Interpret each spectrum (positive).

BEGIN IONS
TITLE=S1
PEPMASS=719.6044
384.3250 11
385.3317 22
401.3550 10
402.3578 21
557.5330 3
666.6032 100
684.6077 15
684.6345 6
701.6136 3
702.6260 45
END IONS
Ion formula probably C42H84KN2O4+. Another ion of the same compound would help confirm this. Eluted at 10.7 min.

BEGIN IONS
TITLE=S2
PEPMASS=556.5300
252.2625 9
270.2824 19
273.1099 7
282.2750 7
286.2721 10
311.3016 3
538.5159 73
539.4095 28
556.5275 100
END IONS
Tentatively the lipid Cer 34:0;O3 (C34H69NO4, [M+H]+). A better scan would help confirm this. Eluted at 10.7 min.
Peak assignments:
  286.2721: C17H36NO2+
  538.5159: C34H68NO3+ (H2O lost)
  556.5275: C34H70NO4+ precursor

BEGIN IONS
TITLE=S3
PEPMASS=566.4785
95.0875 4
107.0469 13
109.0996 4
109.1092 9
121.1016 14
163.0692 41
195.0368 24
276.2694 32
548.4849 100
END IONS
Ion formula probably C34H64NO5+. Some main peaks are unassigned, so the spectrum may be mixed. Eluted at 10.7 min.

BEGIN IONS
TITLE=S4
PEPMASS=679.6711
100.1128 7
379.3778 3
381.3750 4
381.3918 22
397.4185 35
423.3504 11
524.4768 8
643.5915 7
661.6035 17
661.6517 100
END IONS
Ion formula probably C43H87N2O3+. A better scan would help confirm this. Eluted at 10.7 min.

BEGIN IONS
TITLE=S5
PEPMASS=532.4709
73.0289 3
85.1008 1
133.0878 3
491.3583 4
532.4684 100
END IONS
Ion formula C32H63NNaO3+; adduct and structure open. Another ion of the same compound would help confirm this. Eluted at 10.8 min.
Peak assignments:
  73.0289: C3H5O2+
  85.1008: C6H13+
  532.4684: C32H63NNaO3+ precursor

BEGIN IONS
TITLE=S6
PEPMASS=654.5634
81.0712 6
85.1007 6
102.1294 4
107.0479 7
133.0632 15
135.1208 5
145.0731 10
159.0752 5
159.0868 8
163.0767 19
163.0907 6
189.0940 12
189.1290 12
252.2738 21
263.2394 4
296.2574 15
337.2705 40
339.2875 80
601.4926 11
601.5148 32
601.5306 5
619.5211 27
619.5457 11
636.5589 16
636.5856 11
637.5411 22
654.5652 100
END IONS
Mass differences fit NH3 to 637.5411. Fragments with one fitting formula: 85.1007 C6H13+, 81.0712 C6H9+. Eluted at 10.8 min.

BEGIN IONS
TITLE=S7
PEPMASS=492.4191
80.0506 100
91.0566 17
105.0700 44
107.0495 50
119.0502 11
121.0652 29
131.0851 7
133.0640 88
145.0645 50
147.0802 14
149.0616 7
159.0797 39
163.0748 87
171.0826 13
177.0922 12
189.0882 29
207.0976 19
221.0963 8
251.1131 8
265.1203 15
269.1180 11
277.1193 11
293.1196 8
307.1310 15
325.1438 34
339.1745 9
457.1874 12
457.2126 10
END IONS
Fragments with one fitting formula: 105.0700 C8H9+, 80.0506 C5H6N+. Eluted at 10.8 min.

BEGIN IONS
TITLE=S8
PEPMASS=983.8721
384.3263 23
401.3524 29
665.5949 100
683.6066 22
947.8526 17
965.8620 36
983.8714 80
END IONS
Mass differences fit H2O to 965.8620, 2 H2O to 947.8526. Eluted at 10.8 min.

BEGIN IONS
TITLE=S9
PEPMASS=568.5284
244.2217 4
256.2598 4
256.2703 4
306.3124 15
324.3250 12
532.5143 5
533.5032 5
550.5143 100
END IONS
Ion formula probably C35H70NO4+. A better scan would help confirm this. Eluted at 10.8 min.

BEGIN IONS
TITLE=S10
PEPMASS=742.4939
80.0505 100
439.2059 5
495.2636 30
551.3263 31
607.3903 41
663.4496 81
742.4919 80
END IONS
Formula candidates: C40H72NO9S+ 0.10. Fragments with one fitting formula: 80.0505 C5H6N+. Eluted at 10.8 min.

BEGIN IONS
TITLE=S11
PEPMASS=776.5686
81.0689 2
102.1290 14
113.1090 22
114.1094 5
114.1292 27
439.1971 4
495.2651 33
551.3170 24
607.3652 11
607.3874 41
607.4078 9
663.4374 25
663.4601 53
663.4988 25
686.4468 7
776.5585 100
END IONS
Fragments with one fitting formula: 114.1292 C7H16N+, 102.1290 C6H16N+. Eluted at 10.8 min.

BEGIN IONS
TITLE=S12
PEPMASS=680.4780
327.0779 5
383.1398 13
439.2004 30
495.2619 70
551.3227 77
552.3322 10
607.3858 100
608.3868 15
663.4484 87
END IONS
Ion formula probably C42H67NO4P+. Another ion of the same compound would help confirm this. Eluted at 10.9 min.

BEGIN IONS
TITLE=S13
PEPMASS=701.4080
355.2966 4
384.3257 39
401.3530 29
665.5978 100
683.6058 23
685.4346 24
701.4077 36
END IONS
Ion formula probably C42H63KO4P+. Another ion of the same compound would help confirm this. Some main peaks are unassigned, so the spectrum may be mixed. Eluted at 10.9 min.

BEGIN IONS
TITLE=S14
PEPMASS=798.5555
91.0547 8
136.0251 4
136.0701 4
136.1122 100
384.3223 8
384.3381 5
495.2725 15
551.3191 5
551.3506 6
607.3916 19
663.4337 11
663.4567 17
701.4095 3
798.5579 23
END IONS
Fragments with one fitting formula: 136.1122 C9H14N+, 91.0547 C7H7+. Eluted at 10.9 min.

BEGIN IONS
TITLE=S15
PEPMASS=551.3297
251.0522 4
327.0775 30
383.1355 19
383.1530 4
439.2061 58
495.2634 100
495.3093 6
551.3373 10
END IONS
Ion C34H48O4P+, likely [M+H]+ of C34H47O4P; structure open. Eluted at 10.9 min.
Structure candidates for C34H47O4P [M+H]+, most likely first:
  bis(2,4-ditert-butylphenyl) phenyl phosphate, CC(C)(C)c1ccc(OP(=O)(Oc2ccccc2)Oc2ccc(C(C)(C)C)cc2C(C)(C)C)c(C(C)(C)C)c1 28%
  CC(C)(C)c1ccc(OP(=O)(Oc2ccc(C(C)(C)C)cc2)Oc2ccc(C(C)(C)C)cc2C(C)(C)C)cc1 (in silico) 3%
  none of these 69%
Peak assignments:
  327.0775: C18H16O4P+
  439.2061: C26H32O4P+
  495.2634: C30H40O4P+ (C4H8 lost)

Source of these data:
Mass spectrometer: TripleTOF 5600
Run details: method: positive mode, TripleTOF 5600; run type: pooled QC
Title: Nitrogen deposition soil samples
MassIVE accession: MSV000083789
